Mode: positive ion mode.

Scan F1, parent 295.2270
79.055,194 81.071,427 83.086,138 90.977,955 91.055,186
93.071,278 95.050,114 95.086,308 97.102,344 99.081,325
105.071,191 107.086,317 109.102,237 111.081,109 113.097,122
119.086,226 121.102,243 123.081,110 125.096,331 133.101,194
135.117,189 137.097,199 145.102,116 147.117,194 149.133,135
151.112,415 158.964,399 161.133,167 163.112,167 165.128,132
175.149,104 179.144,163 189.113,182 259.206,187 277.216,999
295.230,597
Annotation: Precursor loses H2O to 277.216, 2 H2O to 259.206. Small ions: 161.133 C12H17+, 149.133 C11H17+, 147.117 C11H15+, 137.097 C9H13O+, 135.117 C10H15+, 133.101 C10H13+, 125.096 C8H13O+, 123.081 C8H11O+, 121.102 C9H13+, 119.086 C9H11+, 113.097 C7H13O+, 111.081 C7H11O+, 109.102 C8H13+, 107.086 C8H11+, 105.071 C8H9+, 99.081 C6H11O+, 97.102 C7H13+, 95.086 C7H11+, 95.050 C6H7O+, 93.071 C7H9+, 91.055 C7H7+, 83.086 C6H11+, 81.071 C6H9+, 79.055 C6H7+. Commonly read as 91.055 (benzyl or tropylium), though other structures fit. tR 6.7 min.

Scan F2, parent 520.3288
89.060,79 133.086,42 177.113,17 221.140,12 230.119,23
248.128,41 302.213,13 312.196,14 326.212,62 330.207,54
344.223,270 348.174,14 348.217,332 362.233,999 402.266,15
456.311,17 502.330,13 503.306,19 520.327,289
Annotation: Tentative formulas, best first: C29H46NO7+, score 0.58. If C29H46NO7+: main product ions: 362.233 C21H32NO4+, 348.217 C20H30NO4+, 344.223 C21H30NO3+, 330.207 C20H28NO3+, 326.212 C21H28NO2+, 248.128 C14H18NO3+. tR 6.5 min.

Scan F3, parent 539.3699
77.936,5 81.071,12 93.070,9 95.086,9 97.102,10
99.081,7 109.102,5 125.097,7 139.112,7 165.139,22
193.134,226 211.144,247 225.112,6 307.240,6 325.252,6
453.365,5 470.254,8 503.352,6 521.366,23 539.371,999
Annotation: Tentative formulas, best first: C29H51N2O7+, score 0.62. If C29H51N2O7+: peaks explained: 211.144 C11H19N2O2+, 193.134 C11H17N2O+, 165.139 C10H17N2+, 81.071 C6H9+. tR 6.9 min.

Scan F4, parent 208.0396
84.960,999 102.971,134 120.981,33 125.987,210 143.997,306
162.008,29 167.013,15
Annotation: Probably not a sample metabolite as such: calcium adduct ion, CaC7H10N3O2+. tR 6.6 min.

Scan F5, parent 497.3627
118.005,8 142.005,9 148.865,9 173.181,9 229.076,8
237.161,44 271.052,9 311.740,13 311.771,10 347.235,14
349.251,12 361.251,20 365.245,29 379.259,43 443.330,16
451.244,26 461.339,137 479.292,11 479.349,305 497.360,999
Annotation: Tentative formulas, best first: C25H54O7P+, score 0.23. tR 6.6 min.

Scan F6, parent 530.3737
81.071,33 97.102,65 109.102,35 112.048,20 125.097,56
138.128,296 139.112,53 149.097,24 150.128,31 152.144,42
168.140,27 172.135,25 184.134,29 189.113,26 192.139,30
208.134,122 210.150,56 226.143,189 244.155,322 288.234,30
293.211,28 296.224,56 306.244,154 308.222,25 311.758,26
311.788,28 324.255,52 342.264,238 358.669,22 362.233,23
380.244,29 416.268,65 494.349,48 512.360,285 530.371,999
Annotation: Small ions: 172.135 C9H18NO2+, 152.144 C10H18N+, 150.128 C10H16N+, 149.097 C10H13O+, 139.112 C9H15O+, 138.128 C9H16N+, 125.097 C8H13O+, 109.102 C8H13+, 97.102 C7H13+, 81.071 C6H9+. tR 6.7 min.

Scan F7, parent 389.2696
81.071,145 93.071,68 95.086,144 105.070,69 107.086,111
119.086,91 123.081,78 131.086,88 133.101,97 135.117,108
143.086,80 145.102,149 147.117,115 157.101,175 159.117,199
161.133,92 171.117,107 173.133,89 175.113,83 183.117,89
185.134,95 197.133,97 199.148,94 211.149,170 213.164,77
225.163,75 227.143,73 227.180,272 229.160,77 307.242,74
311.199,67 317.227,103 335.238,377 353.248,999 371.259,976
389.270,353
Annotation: Composition C24H37O4+; not identified further. A better scan would help confirm this. tR 6.6 min.
Annotated peaks: m/z 389.270 C24H37O4+ precursor; m/z 371.259 C24H35O3+ (loss of H2O); m/z 353.248 C24H33O2+ (loss of 2 H2O); m/z 335.238 C24H31O+ (loss of 3 H2O); m/z 317.227 C24H29+ (loss of H8O4); m/z 307.242 C23H31+ (loss of CH6O4); m/z 229.160 C16H21O+; m/z 227.180 C17H23+; m/z 227.143 C16H19O+; m/z 211.149 C16H19+; m/z 199.148 C15H19+; m/z 197.133 C15H17+; m/z 185.134 C14H17+; m/z 183.117 C14H15+; m/z 175.113 C12H15O+; m/z 173.133 C13H17+; m/z 171.117 C13H15+; m/z 161.133 C12H17+; m/z 159.117 C12H15+; m/z 157.101 C12H13+; m/z 147.117 C11H15+; m/z 145.102 C11H13+; m/z 143.086 C11H11+; m/z 135.117 C10H15+; m/z 133.101 C10H13+; m/z 131.086 C10H11+; m/z 123.081 C8H11O+; m/z 119.086 C9H11+; m/z 107.086 C8H11+; m/z 105.070 C8H9+; m/z 95.086 C7H11+; m/z 93.071 C7H9+; m/z 81.071 C6H9+

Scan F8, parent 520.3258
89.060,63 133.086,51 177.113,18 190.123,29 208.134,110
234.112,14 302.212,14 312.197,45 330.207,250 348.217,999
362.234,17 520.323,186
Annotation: Tentative formulas, best first: C29H46NO7+, score 0.26. Small ions: 133.086 C6H13O3+, 89.060 C4H9O2+. tR 6.7 min.

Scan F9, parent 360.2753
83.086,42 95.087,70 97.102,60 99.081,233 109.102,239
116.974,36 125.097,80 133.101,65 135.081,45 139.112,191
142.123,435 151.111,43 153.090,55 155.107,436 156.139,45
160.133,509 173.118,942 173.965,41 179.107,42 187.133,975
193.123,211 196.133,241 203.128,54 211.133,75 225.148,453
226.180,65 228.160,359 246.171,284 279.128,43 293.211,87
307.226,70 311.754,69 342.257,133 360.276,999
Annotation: Ion C19H38NO5+, likely [M+H]+ of C19H37NO5; structure open. Class: Fatty Acyls. tR 6.5 min.
Annotated peaks: m/z 360.276 C19H38NO5+ precursor; m/z 293.211 C18H29O3+ (loss of CH9NO2); m/z 246.171 C12H24NO4+; m/z 228.160 C12H22NO3+; m/z 203.128 C10H19O4+; m/z 196.133 C11H18NO2+; m/z 193.123 C12H17O2+; m/z 187.133 C10H19O3+; m/z 179.107 C11H15O2+; m/z 173.118 C9H17O3+; m/z 160.133 C8H18NO2+; m/z 156.139 C9H18NO+; m/z 155.107 C9H15O2+; m/z 151.111 C10H15O+; m/z 142.123 C8H16NO+; m/z 139.112 C9H15O+; m/z 135.081 C9H11O+; m/z 133.101 C10H13+; m/z 125.097 C8H13O+; m/z 109.102 C8H13+; m/z 99.081 C6H11O+; m/z 97.102 C7H13+; m/z 95.087 C7H11+; m/z 83.086 C6H11+

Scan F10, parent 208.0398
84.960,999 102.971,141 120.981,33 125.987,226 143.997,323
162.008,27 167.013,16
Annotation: Probably not a sample metabolite as such: calcium adduct ion, CaC7H10N3O2+. tR 6.7 min.

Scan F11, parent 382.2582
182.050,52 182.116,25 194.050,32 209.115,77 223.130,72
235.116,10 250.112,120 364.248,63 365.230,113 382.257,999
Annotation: Ion C19H37NNaO5+, likely [M+Na]+ of C19H37NO5; structure open. This ion alone may not settle the call. tR 6.5 min.
Annotated peaks: m/z 382.257 C19H37NNaO5+ precursor; m/z 365.230 C19H34NaO5+ (loss of NH3); m/z 364.248 C19H35NNaO4+ (loss of H2O); m/z 223.130 C11H20NaO3+; m/z 209.115 C10H18NaO3+; m/z 182.116 C8H17NNaO2+

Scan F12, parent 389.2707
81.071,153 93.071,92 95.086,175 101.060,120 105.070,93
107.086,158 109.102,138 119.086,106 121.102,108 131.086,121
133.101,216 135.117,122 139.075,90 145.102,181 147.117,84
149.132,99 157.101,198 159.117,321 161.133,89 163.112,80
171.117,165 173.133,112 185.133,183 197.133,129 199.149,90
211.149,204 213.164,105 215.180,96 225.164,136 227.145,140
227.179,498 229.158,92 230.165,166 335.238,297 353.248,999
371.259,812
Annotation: Likely CC(CCC(=O)O)C1CCC2C3C(O)C(O)C4CC(O)CCC4(C)C3CC(O)C12C or a close isomer (C24H40O6, [M+H-2H2O]+). tR 6.8 min.
Annotated peaks: m/z 371.259 C24H35O3+ (loss of H2O); m/z 353.248 C24H33O2+ (loss of 2 H2O); m/z 335.238 C24H31O+ (loss of 3 H2O); m/z 215.180 C16H23+; m/z 211.149 C16H19+; m/z 199.149 C15H19+; m/z 197.133 C15H17+; m/z 185.133 C14H17+; m/z 173.133 C13H17+; m/z 171.117 C13H15+; m/z 163.112 C11H15O+; m/z 161.133 C12H17+; m/z 159.117 C12H15+; m/z 157.101 C12H13+; m/z 147.117 C11H15+; m/z 145.102 C11H13+; m/z 139.075 C8H11O2+; m/z 135.117 C10H15+; m/z 133.101 C10H13+; m/z 131.086 C10H11+; m/z 121.102 C9H13+; m/z 119.086 C9H11+; m/z 109.102 C8H13+; m/z 107.086 C8H11+; m/z 105.070 C8H9+; m/z 101.060 C5H9O2+; m/z 95.086 C7H11+; m/z 93.071 C7H9+; m/z 81.071 C6H9+
Ranked candidates: 0.11 3beta,7alpha,12alpha-Trihydroxychol-5-en-24-oic Acid, CC(CCC(=O)O)C1CCC2C3C(O)C=C4CC(O)CCC4(C)C3CC(O)C12C as [M+H-H2O]+; 0.05 CC(CCC(=O)O)C1CCC2C3C(O)C(O)C4CC(O)CCC4(C)C3CC(O)C12C as [M+H-2H2O]+; 0.04 CC(CCC(=O)O)C1CCC2C3C(=O)C(O)C4CC(O)CCC4(C)C3CCC12C as [M+H-H2O]+; 0.80 not listed

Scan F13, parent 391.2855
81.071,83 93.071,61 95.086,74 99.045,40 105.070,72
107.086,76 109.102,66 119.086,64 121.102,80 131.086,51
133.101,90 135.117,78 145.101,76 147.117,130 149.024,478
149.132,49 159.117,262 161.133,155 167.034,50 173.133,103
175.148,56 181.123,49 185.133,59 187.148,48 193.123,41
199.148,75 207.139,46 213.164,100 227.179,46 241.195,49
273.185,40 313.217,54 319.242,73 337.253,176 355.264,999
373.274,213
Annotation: Likely 12-Ketolithocholic acid, CC(CCC(=O)O)C1CCC2C3CCC4CC(O)CCC4(C)C3CC(=O)C12C or a close isomer (C24H38O4, [M+H]+). tR 6.8 min.
Annotated peaks: m/z 373.274 C24H37O3+ (loss of H2O); m/z 355.264 C24H35O2+ (loss of 2 H2O); m/z 337.253 C24H33O+ (loss of 3 H2O); m/z 319.242 C24H31+ (loss of H8O4); m/z 313.217 C21H29O2+ (loss of C3H10O2); m/z 273.185 C18H25O2+; m/z 241.195 C18H25+; m/z 227.179 C17H23+; m/z 213.164 C16H21+; m/z 207.139 C13H19O2+; m/z 199.148 C15H19+; m/z 193.123 C12H17O2+; m/z 187.148 C14H19+; m/z 185.133 C14H17+; m/z 181.123 C11H17O2+; m/z 175.148 C13H19+; m/z 173.133 C13H17+; m/z 167.034 C8H7O4+; m/z 161.133 C12H17+; m/z 159.117 C12H15+; m/z 149.132 C11H17+; m/z 149.024 C8H5O3+; m/z 147.117 C11H15+; m/z 145.101 C11H13+; m/z 135.117 C10H15+; m/z 133.101 C10H13+; m/z 131.086 C10H11+; m/z 121.102 C9H13+; m/z 119.086 C9H11+; m/z 109.102 C8H13+; m/z 107.086 C8H11+; m/z 105.070 C8H9+; m/z 99.045 C5H7O2+; m/z 95.086 C7H11+; m/z 93.071 C7H9+; m/z 81.071 C6H9+
Ranked candidates for C24H38O4 [M+H]+: 0.28 12-Ketolithocholic acid, CC(CCC(=O)O)C1CCC2C3CCC4CC(O)CCC4(C)C3CC(=O)C12C; 0.12 3beta-Hydroxy-11-oxo-5beta-cholan-24-oic Acid, CC(CCC(=O)O)C1CCC2C3CCC4CC(O)CCC4(C)C3C(=O)CC12C; 0.06 3alpha,7beta-Dihydroxy-5beta-chol-22-en-24-oic Acid, CC(C=CC(=O)O)C1CCC2C3C(O)CC4CC(O)CCC4(C)C3CCC12C; 0.05 7beta-Hydroxy-12-oxo-5beta-cholan-24-oic Acid, CC(CCC(=O)O)C1CCC2C3C(O)CC4CCCCC4(C)C3CC(=O)C12C; 0.49 not listed

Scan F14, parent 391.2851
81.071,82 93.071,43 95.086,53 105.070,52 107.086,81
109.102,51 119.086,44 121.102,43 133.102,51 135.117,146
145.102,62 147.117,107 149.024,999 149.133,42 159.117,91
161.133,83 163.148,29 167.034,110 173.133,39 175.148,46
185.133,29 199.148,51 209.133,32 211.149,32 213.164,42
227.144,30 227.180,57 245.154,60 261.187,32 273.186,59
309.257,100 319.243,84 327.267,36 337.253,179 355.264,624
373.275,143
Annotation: Likely 12-Ketolithocholic acid, CC(CCC(=O)O)C1CCC2C3CCC4CC(O)CCC4(C)C3CC(=O)C12C or a close isomer (C24H38O4, [M+H]+). tR 6.6 min.
Annotated peaks: m/z 373.275 C24H37O3+ (loss of H2O); m/z 355.264 C24H35O2+ (loss of 2 H2O); m/z 337.253 C24H33O+ (loss of 3 H2O); m/z 319.243 C24H31+ (loss of H8O4); m/z 273.186 C18H25O2+; m/z 245.154 C16H21O2+; m/z 227.180 C17H23+; m/z 213.164 C16H21+; m/z 199.148 C15H19+; m/z 175.148 C13H19+; m/z 167.034 C8H7O4+; m/z 161.133 C12H17+; m/z 159.117 C12H15+; m/z 149.133 C11H17+; m/z 149.024 C8H5O3+; m/z 147.117 C11H15+; m/z 145.102 C11H13+; m/z 135.117 C10H15+; m/z 133.102 C10H13+; m/z 121.102 C9H13+; m/z 119.086 C9H11+; m/z 109.102 C8H13+; m/z 107.086 C8H11+; m/z 105.070 C8H9+; m/z 95.086 C7H11+; m/z 93.071 C7H9+; m/z 81.071 C6H9+
Ranked candidates for C24H38O4 [M+H]+: 0.29 12-Ketolithocholic acid, CC(CCC(=O)O)C1CCC2C3CCC4CC(O)CCC4(C)C3CC(=O)C12C; 0.12 3beta-Hydroxy-11-oxo-5beta-cholan-24-oic Acid, CC(CCC(=O)O)C1CCC2C3CCC4CC(O)CCC4(C)C3C(=O)CC12C; 0.06 3alpha,7beta-Dihydroxy-5beta-chol-22-en-24-oic Acid, CC(C=CC(=O)O)C1CCC2C3C(O)CC4CC(O)CCC4(C)C3CCC12C; 0.05 7beta-Hydroxy-12-oxo-5beta-cholan-24-oic Acid, CC(CCC(=O)O)C1CCC2C3C(O)CC4CCCCC4(C)C3CC(=O)C12C; 0.48 not listed

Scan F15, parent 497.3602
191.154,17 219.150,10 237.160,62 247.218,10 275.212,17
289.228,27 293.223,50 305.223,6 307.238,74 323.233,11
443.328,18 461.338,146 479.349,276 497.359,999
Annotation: Ion C27H49N2O6+, likely [M+H]+ of C27H48N2O6; structure open. tR 6.5 min.
Annotated peaks: m/z 497.359 C27H49N2O6+ precursor; m/z 479.349 C27H47N2O5+ (loss of H2O); m/z 461.338 C27H45N2O4+ (loss of 2 H2O); m/z 443.328 C27H43N2O3+ (loss of 3 H2O); m/z 307.238 C18H31N2O2+; m/z 293.223 C17H29N2O2+; m/z 289.228 C18H29N2O+; m/z 275.212 C17H27N2O+; m/z 237.160 C13H21N2O2+; m/z 191.154 C12H19N2+

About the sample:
Organism: Mus musculus
Acquired on: Q Exactive
Extract: methanol-water (4:1)
Material: feces
Health: healthy
Method: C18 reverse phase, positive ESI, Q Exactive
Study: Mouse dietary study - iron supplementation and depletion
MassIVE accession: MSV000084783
